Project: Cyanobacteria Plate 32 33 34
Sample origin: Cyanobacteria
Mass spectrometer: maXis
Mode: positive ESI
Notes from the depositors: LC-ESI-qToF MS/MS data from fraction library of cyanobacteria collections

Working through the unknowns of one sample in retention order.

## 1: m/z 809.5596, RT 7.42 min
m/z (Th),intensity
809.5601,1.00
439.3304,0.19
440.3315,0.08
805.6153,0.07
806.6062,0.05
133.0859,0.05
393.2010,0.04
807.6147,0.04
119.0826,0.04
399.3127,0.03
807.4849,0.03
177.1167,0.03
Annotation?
C40H82NaO14+; most likely C40H82O14 as [M+Na]+. No structure assigned. This ion alone may not settle the call.
Peaks:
809.5601: C40H82NaO14+ precursor
399.3127: C23H43O5+
133.0859: C6H13O3+

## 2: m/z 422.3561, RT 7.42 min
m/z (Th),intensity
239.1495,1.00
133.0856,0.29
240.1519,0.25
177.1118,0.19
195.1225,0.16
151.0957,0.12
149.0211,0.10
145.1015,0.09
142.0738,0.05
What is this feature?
Tentative composition C23H49O6+. The selected precursor is its M+1 isotope peak.

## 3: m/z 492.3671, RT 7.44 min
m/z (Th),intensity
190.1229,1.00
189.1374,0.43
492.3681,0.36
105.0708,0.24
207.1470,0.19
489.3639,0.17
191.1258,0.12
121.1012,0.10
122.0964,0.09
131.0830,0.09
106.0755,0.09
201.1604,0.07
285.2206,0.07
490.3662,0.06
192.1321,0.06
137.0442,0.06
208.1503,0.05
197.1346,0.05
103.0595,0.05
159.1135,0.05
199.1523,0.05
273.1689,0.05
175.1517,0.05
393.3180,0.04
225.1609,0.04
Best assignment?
By mass alone: 122.0964 C8H12N+, 121.1012 C9H13+, 105.0708 C8H9+. No confident formula. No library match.
